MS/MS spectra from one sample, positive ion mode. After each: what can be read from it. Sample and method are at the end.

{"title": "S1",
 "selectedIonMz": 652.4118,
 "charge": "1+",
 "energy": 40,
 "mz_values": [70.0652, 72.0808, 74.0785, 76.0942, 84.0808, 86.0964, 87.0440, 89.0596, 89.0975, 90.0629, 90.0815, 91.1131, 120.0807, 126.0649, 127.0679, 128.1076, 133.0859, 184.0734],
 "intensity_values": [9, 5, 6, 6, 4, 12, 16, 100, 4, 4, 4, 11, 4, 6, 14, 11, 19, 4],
 "ion": ["", "", "", "", "", "", "C4H7O2+", "C4H9O2+", "", "", "", "", "", "", "", "", "C6H13O3+", ""]}
Annotation: Tentatively HO-PEG14-OH, OCCOCCOCCOCCOCCOCCOCCOCCOCCOCCOCCOCCOCCOCCO (C28H58O15, [M+NH4]+). Confidence 0.60. Retention time: 5.9 min.
Ranked candidates for C28H58O15 [M+NH4]+: HO-PEG14-OH, OCCOCCOCCOCCOCCOCCOCCOCCOCCOCCOCCOCCOCCOCCO 0.60; other 0.40

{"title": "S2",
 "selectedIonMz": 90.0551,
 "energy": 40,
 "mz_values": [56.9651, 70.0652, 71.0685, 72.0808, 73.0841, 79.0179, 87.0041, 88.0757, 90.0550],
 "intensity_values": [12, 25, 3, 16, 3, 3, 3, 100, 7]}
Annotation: No formula scored well. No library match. The spectrum may be mixed. Retention time: 5.9 min.

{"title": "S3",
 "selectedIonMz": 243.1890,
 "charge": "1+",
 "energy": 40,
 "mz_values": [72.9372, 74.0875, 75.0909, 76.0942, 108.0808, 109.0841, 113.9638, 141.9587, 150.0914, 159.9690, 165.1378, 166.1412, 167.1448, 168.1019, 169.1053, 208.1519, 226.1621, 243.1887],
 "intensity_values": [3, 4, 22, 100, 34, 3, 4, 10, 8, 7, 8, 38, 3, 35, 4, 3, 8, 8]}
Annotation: No formula scored well. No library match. Retention time: 5.9 min.

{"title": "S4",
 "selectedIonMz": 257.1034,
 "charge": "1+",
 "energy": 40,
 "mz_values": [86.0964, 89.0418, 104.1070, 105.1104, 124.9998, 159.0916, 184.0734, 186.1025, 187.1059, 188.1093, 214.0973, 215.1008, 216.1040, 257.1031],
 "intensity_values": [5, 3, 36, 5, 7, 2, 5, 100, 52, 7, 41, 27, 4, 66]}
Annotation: Precursor loses HNCO to 214.0973. Small ions: 104.1070 C5H14NO+. No formula scored well. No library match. Retention time: 5.9 min.

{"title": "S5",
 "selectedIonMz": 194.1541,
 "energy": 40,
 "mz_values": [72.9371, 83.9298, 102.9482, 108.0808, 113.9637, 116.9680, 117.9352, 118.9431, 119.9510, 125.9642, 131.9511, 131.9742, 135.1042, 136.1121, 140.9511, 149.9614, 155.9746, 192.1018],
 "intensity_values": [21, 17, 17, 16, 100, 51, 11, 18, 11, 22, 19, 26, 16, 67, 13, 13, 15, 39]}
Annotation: Ion formula probably C12H20NO+. Much of the strong signal is not assigned to this ion. The spectrum may be mixed. Retention time: 5.9 min.

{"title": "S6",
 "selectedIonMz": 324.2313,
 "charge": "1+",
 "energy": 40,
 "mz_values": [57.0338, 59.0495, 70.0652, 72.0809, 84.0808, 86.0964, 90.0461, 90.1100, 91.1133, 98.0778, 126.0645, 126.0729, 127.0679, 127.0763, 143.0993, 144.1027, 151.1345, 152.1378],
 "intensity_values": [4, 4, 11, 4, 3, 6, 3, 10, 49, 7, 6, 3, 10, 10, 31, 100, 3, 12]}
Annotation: Small ions: 86.0964 C5H12N+, 70.0652 C4H8N+. No formula scored well. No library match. Retention time: 5.8 min.

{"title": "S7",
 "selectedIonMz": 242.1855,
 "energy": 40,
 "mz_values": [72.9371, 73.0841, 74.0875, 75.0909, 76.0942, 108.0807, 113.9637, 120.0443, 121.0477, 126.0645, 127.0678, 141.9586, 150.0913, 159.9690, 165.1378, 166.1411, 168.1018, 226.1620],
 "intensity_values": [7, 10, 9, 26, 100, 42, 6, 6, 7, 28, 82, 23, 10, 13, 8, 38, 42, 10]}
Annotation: Small ions: 108.0807 C7H10N+. No formula scored well. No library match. Retention time: 5.9 min.

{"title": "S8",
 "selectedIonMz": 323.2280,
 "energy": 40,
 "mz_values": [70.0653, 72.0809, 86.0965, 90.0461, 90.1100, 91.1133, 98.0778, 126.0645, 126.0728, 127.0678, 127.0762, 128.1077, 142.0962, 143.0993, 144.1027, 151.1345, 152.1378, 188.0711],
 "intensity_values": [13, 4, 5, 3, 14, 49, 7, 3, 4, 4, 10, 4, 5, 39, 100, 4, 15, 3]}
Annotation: Small ions: 86.0965 C5H12N+, 70.0653 C4H8N+. No formula scored well. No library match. Retention time: 5.8 min.

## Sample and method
Source: Caenorhabditis elegans
This injection: treatment: heat shock; method: positive mode; extract: Unfractionated
Study: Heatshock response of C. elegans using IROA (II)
